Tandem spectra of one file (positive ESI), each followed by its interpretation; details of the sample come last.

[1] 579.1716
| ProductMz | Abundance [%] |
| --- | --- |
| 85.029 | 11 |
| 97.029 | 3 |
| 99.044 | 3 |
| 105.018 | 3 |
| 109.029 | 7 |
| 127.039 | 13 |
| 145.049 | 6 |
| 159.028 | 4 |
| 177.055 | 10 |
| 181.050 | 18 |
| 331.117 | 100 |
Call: Likely formula C27H30O14 ([M+H]+, ion C27H31O14+). RT = 6.7 min

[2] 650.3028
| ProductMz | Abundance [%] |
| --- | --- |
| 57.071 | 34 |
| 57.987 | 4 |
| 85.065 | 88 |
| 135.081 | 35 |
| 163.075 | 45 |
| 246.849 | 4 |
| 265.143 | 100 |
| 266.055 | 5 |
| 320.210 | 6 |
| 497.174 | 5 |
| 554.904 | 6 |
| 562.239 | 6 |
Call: Low-mass fragments fit 85.065 C5H9O+, 57.071 C4H9+. Formula: undetermined. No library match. RT = 6.8 min

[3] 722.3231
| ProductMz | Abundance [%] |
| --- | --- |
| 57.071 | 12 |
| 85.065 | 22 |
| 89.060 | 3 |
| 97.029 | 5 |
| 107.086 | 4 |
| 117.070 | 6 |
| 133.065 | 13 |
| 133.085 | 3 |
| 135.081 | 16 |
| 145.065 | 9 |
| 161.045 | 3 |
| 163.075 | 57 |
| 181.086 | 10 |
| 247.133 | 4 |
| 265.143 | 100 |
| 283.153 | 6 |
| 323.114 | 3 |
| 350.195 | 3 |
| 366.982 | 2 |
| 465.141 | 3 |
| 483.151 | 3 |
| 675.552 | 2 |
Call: Ion formula probably C32H52NO17+. RT = 6.5 min.
Assigned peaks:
  181.086 C10H13O3+
  163.075 C10H11O2+
  145.065 C10H9O+
  135.081 C9H11O+
  133.065 C9H9O+
  117.070 C9H9+
  97.029 C5H5O2+
  85.065 C5H9O+
  57.071 C4H9+

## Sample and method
Species: Valeriana officinalis
MS platform: Orbitrap Fusion
Setting: botanical garden, adult live plants
Material: leaf
Data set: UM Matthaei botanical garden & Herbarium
Keywords: Plant peptides
Accession: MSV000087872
